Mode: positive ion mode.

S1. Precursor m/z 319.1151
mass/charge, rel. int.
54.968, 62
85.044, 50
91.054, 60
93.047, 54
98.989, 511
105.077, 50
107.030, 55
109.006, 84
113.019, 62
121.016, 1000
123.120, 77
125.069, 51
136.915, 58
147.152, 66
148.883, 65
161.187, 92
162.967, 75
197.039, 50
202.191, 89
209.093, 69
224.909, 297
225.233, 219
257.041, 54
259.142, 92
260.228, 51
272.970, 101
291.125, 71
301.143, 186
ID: Best ion formula, uncertain: C15H20NaO6+. This scan alone may not settle the call. Some main peaks are unassigned, so the spectrum may be mixed. Elutes at 11.0 min.

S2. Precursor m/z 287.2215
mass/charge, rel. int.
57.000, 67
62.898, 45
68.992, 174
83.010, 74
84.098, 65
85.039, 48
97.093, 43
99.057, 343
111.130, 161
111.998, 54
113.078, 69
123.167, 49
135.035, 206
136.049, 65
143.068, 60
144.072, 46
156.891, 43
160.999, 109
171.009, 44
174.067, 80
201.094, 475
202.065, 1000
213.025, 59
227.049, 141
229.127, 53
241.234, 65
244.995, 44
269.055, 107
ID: Best ion formula, uncertain: C16H31O4+. This scan alone may not settle the call. Some main peaks are unassigned, so the spectrum may be mixed. Elutes at 11.0 min.

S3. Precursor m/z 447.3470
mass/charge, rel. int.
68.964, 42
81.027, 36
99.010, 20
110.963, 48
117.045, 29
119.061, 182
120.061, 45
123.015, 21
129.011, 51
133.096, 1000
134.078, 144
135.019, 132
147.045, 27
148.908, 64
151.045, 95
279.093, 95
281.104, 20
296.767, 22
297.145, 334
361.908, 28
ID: Best ion formula, uncertain: C28H47O4+. This scan alone may not settle the call. Some main peaks are unassigned, so the spectrum may be mixed. Elutes at 11.0 min.

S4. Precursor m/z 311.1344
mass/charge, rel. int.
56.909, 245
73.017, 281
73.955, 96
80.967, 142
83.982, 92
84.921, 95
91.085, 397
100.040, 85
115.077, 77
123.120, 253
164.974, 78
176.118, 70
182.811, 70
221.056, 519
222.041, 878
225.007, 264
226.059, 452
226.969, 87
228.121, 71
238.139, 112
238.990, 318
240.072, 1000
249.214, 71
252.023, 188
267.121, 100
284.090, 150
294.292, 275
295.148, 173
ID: Reads as siloxane background ion. This scan alone may not settle the call. Confidence 0.93. Elutes at 11.0 min.

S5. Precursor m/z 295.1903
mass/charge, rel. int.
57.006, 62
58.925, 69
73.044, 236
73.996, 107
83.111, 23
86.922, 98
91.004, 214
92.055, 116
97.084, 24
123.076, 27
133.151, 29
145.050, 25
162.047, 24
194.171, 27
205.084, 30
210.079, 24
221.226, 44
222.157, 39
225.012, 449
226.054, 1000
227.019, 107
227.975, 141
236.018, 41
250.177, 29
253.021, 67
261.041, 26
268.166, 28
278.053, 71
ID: Reads as siloxane background ion. This scan alone may not settle the call. Confidence 0.93. Elutes at 11.0 min.

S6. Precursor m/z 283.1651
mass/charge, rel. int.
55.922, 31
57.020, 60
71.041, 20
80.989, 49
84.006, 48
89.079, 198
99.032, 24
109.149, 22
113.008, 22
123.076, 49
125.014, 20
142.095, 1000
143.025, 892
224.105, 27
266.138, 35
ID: Best ion formula, uncertain: C14H23N2O4+. This scan alone may not settle the call. Elutes at 11.0 min.

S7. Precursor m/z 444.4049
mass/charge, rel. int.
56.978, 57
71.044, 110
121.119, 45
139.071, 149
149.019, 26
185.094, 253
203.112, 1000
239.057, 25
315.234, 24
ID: Best ion formula, uncertain: C26H54NO4+. This scan alone may not settle the call. Some main peaks are unassigned, so the spectrum may be mixed. Elutes at 11.0 min.

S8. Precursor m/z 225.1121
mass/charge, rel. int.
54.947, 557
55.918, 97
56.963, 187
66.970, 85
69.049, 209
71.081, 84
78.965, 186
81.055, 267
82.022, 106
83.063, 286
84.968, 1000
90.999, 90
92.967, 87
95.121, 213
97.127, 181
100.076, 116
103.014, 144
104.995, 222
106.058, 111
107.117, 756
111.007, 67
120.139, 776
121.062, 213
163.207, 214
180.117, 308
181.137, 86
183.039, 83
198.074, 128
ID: Ion formula C12H17O4+; adduct and structure open. This scan alone may not settle the call. Some main peaks are unassigned, so the spectrum may be mixed. Elutes at 11.0 min.

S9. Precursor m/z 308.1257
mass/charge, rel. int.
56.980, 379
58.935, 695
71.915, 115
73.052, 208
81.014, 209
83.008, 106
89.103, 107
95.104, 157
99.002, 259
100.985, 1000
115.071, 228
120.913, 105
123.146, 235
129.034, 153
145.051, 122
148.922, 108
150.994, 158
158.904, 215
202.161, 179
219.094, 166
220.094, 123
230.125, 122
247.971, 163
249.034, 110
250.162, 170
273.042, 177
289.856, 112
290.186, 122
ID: Ion formula C17H19NNaO3+; adduct and structure open. Another ion of the same compound would help confirm this. Elutes at 11.0 min.

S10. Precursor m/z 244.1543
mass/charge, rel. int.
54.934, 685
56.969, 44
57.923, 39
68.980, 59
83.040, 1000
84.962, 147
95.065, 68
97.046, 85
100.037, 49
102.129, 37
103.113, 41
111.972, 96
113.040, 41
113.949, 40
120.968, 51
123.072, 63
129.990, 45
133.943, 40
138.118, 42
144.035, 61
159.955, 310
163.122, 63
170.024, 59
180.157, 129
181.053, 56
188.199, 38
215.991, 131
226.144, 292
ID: Best ion formula, uncertain: C12H22NO4+. Some main peaks are unassigned, so the spectrum may be mixed. Elutes at 11.0 min.

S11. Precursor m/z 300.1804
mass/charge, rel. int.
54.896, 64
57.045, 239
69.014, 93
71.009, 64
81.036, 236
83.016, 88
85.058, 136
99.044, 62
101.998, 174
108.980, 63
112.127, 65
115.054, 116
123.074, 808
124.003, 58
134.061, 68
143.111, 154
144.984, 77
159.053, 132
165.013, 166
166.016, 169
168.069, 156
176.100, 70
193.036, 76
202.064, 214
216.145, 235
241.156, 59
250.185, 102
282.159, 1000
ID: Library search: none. No formula scored well. Elutes at 11.0 min.

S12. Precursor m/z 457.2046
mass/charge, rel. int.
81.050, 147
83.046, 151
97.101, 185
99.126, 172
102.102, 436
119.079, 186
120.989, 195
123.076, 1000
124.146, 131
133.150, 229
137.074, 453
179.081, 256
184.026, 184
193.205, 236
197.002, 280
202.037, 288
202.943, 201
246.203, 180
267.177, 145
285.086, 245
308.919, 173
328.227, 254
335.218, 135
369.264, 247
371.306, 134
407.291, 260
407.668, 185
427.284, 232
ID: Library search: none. No formula scored well. Elutes at 11.0 min.

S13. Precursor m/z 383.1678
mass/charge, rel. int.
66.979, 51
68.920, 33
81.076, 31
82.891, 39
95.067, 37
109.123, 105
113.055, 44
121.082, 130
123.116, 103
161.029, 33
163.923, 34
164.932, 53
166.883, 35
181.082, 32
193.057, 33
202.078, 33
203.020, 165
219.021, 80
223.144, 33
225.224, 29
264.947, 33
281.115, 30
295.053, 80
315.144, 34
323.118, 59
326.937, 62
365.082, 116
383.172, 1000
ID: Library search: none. No formula scored well. Elutes at 11.0 min.

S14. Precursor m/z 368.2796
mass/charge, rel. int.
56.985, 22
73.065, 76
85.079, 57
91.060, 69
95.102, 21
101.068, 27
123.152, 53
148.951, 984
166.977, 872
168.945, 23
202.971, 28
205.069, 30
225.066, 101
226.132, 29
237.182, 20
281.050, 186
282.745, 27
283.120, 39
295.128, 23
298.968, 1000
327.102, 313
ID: Best ion formula, uncertain: C21H38NO4+. Some main peaks are unassigned, so the spectrum may be mixed. Elutes at 11.0 min.

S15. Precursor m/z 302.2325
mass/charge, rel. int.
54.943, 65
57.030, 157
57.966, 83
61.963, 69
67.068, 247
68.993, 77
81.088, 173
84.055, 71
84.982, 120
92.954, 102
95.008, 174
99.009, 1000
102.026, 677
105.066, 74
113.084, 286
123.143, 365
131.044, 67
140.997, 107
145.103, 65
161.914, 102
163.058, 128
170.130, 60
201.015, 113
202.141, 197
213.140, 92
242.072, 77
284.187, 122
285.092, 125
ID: Best ion formula, uncertain: C16H32NO4+. Some main peaks are unassigned, so the spectrum may be mixed. Elutes at 11.0 min.

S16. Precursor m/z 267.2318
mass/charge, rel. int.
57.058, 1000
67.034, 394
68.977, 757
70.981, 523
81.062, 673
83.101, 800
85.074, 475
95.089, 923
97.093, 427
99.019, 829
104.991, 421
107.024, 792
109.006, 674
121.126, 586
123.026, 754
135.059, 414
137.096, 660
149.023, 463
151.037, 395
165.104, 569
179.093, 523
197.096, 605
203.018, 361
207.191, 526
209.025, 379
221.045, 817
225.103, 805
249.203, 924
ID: Best ion formula, uncertain: C17H31O2+. Some main peaks are unassigned, so the spectrum may be mixed. Elutes at 11.0 min.

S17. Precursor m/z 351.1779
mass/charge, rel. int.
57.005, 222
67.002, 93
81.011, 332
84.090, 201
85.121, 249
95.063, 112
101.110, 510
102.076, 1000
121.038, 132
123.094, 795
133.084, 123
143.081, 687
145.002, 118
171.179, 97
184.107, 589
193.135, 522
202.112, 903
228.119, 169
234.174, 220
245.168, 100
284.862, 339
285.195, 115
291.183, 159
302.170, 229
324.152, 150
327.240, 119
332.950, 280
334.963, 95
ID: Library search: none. No formula scored well. Elutes at 11.0 min.

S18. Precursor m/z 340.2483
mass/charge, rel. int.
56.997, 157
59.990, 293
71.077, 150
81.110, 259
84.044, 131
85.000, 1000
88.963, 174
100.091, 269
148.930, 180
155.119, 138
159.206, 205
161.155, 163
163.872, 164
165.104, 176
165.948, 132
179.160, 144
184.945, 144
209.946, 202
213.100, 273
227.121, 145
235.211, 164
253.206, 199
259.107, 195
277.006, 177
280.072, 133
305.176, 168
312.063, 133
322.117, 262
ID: Best ion formula, uncertain: C19H34NO4+. Elutes at 11.0 min.

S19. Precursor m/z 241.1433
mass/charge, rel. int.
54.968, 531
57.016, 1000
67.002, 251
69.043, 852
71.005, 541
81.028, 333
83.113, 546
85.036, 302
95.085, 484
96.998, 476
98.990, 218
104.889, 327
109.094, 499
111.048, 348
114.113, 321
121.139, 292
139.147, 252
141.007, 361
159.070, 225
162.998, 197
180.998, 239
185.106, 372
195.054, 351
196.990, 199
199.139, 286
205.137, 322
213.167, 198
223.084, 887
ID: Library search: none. No formula scored well. Neutral losses: C6H10O4 to 95.085. Elutes at 11.0 min.

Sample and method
Source: Homo sapiens
Mass spectrometer: Orbitrap Eclipse
Study design: Lipidomics of NIST SRM 1950 reference plasma was used to test a capillary LC/nanoelectrospray method on an Orbitrap Tribrid instrument. MS/MS acquisition in the Orbitrap analyzer was compared with acquisition in the quadrupole linear ion trap (QLT), each in triplicate.
Sample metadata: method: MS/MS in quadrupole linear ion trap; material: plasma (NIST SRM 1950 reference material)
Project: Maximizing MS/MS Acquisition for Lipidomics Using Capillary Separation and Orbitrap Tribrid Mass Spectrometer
